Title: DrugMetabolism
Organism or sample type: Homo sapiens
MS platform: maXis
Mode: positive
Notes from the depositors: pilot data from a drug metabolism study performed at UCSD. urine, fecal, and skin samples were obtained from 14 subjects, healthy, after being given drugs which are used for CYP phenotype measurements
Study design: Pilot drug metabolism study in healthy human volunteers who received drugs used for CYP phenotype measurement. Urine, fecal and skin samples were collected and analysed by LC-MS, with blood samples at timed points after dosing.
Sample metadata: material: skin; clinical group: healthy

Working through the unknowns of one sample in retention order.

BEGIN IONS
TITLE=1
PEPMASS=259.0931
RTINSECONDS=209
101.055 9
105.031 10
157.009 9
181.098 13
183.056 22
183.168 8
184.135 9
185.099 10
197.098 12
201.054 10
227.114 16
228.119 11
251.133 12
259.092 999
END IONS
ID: Best ion formula, uncertain: C13H16NaO4+. This scan alone may not settle the call.

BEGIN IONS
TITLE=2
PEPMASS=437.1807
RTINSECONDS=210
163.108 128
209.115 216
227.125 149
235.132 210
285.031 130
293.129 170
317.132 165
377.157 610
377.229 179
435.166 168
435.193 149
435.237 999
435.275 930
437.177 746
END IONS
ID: Best ion formula, uncertain: C20H30NaO9+. This scan alone may not settle the call.

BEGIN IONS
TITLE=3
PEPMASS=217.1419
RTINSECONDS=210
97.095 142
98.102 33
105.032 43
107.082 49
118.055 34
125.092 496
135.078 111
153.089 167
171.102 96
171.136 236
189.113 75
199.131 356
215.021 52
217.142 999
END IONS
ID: Likely formula C11H20O4 ([M+H]+, ion C11H21O4+). This scan alone may not settle the call.
Peaks:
- 217.142: precursor
- 199.131: C11H19O3+
- 189.113: C9H17O4+
- 171.136: C10H19O2+
- 171.102: C9H15O3+
- 153.089: C9H13O2+
- 135.078: C9H11O+
- 105.032: C7H5O+
Structure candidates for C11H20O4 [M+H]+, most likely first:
- azelaic acid monoethyl ester, CCOC(=O)CCCCCCCC(=O)O (27%)
- none of these (73%)

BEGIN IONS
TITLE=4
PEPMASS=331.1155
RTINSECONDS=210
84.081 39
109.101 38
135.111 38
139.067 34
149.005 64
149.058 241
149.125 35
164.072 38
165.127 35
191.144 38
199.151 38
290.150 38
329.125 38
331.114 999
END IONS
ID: Low-mass fragments fit 135.111 C5H15N2O2+, 109.101 C8H13+, 84.081 C5H10N+. Commonly read as 84.081 (lysine or pipecolate immonium), though other structures fit.

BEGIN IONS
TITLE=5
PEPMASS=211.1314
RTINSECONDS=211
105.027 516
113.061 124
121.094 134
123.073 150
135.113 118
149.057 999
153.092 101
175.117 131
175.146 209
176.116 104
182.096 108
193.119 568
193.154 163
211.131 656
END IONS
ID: The ion is C12H19O3+. This scan alone may not settle the call. Much of the strong signal is not assigned to this ion.

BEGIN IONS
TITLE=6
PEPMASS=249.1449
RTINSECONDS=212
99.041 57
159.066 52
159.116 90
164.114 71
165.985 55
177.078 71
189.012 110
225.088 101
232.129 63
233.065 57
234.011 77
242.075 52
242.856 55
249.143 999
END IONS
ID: Best ion formula, uncertain: C13H22NaO3+. Another ion of the same compound would help confirm this.

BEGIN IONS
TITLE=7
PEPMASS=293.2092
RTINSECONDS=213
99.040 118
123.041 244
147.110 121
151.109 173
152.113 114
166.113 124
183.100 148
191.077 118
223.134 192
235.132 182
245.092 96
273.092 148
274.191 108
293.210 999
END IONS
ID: Best ion formula, uncertain: C18H29O3+. This scan alone may not settle the call.

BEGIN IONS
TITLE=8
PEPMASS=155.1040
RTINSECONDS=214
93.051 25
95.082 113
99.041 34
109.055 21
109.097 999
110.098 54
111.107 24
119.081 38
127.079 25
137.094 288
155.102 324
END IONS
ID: Best ion formula, uncertain: C7H16NaO2+.
Peaks:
- 155.102: precursor
- 137.094: C7H14NaO+

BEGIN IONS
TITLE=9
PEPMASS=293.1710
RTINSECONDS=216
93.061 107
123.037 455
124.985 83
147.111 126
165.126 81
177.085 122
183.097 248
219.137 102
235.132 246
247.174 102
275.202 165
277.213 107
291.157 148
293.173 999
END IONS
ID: Mass differences fit C6H10O4 to 147.111. Low-mass fragments fit 147.111 C6H15N2O2+.

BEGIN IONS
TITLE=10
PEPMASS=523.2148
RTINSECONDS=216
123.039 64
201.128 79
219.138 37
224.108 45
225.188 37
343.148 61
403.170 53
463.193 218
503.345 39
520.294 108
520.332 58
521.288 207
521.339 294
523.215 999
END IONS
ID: Best ion formula, uncertain: C24H36NaO11+. This scan alone may not settle the call.

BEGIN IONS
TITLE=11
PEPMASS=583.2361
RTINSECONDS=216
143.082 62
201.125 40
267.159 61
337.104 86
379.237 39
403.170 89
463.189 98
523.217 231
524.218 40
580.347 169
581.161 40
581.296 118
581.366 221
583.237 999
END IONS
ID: Best ion formula, uncertain: C26H40NaO13+. This scan alone may not settle the call.

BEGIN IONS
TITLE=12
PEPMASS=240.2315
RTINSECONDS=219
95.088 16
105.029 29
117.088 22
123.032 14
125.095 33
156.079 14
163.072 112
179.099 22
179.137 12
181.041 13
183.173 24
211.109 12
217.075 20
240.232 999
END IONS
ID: Best ion formula, uncertain: C15H30NO+. May be an in-source fragment.

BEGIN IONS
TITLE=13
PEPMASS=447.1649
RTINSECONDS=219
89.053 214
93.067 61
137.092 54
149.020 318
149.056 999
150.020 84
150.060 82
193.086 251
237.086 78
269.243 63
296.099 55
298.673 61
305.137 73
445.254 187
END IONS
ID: Best ion formula, uncertain: C23H27O9+. This scan alone may not settle the call. Much of the strong signal is not assigned to this ion.

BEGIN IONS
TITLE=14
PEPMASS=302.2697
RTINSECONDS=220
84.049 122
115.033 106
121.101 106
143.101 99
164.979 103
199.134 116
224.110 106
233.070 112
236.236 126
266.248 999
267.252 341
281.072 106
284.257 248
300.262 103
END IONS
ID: Best ion formula, uncertain: C17H36NO3+.
Peaks:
- 284.257: C17H34NO2+
- 266.248: C17H32NO+
- 236.236: C16H30N+
- 121.101: C9H13+

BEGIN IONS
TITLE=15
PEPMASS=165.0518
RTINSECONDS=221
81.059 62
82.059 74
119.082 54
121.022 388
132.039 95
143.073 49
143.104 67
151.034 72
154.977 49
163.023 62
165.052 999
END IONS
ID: Best ion formula, uncertain: C7H10NaO3+. This scan alone may not settle the call.

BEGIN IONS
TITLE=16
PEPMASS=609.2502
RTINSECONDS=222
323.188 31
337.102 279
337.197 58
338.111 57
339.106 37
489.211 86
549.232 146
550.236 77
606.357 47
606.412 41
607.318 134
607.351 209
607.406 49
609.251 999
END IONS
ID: Best ion formula, uncertain: C28H42NaO13+. This scan alone may not settle the call.

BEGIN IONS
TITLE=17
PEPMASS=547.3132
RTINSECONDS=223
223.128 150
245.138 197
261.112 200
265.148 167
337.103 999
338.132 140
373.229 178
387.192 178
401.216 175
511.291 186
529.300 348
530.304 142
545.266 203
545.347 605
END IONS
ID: Mass differences fit H2O to 529.300, 2 H2O to 511.291.

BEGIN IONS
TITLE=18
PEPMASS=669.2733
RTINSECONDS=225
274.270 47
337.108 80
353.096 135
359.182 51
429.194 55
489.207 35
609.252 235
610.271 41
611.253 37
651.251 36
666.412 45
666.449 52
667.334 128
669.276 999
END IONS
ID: Mass differences fit C2H4O2 to 609.252, C6H12O6 to 489.207.

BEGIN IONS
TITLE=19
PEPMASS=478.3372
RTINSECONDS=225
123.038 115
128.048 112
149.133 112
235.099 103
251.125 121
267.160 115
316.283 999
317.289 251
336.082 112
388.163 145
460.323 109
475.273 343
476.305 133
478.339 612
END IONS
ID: A weak lead: HexCer 18:0;O2, C24H47NO8, [M+H]+.

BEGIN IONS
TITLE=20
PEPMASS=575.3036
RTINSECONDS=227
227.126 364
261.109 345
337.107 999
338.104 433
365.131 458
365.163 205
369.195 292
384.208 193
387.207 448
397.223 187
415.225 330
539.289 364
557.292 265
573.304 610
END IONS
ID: Best ion formula, uncertain: C28H47O12+. This scan alone may not settle the call. Much of the strong signal is not assigned to this ion.

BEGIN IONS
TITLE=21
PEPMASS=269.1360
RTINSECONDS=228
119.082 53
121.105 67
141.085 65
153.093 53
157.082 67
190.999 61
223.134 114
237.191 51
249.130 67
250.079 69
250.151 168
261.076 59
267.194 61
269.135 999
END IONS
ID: Best ion formula, uncertain: C14H21O5+. This scan alone may not settle the call.

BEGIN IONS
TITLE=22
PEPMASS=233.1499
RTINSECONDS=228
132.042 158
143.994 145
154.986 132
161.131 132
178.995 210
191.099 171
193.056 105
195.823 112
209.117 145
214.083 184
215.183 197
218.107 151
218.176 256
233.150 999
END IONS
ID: Best ion formula, uncertain: C13H22NaO2+. Another ion of the same compound would help confirm this.

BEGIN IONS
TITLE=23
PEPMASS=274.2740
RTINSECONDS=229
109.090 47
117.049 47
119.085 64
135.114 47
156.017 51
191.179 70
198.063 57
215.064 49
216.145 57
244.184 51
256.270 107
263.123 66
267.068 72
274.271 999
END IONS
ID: Best ion formula, uncertain: C16H36NO2+. This scan alone may not settle the call.

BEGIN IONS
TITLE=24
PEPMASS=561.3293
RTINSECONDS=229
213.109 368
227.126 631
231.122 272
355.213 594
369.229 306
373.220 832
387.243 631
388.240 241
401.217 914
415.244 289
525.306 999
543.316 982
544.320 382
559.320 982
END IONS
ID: Likely formula C28H48O11 ([M+H]+, ion C28H49O11+). This scan alone may not settle the call.
Peaks:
- 543.316: C28H47O10+
- 525.306: C28H45O9+
- 415.244: C25H35O5+
- 401.217: C20H33O8+
- 373.220: C19H33O7+
- 369.229: C20H33O6+
- 355.213: C19H31O6+
- 231.122: C11H19O5+
- 227.126: C12H19O4+

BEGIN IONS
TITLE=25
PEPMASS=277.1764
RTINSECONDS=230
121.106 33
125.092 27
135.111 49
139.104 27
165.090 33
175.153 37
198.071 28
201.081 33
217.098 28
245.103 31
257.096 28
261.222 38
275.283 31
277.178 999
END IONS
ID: Best ion formula, uncertain: C15H26NaO3+. This scan alone may not settle the call.

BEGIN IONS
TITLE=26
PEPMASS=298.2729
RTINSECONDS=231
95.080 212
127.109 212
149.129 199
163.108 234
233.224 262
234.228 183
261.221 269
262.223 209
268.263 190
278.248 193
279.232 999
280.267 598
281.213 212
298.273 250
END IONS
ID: Best ion formula, uncertain: C18H36NO2+. Much of the strong signal is not assigned to this ion.

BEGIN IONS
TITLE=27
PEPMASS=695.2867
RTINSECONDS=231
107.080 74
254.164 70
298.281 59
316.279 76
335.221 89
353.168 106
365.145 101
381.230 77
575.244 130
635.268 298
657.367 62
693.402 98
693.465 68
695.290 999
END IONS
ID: Best ion formula, uncertain: C32H48NaO15+. This scan alone may not settle the call.
Peaks:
- 695.290: precursor
- 365.145: C15H25O10+
- 353.168: C20H26NaO4+

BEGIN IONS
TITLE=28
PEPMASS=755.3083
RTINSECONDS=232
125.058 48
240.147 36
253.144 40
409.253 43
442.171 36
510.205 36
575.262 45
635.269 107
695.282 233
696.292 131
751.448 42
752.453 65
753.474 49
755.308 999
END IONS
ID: Best ion formula, uncertain: C34H52NaO17+. This scan alone may not settle the call.
Peaks:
- 755.308: precursor
- 695.282: C32H48NaO15+
- 253.144: C14H21O4+

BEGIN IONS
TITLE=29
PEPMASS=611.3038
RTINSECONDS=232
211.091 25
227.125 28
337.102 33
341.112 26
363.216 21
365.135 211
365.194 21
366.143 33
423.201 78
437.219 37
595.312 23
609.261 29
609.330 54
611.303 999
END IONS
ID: The ion is C29H48NaO12+. Another ion of the same compound would help confirm this.
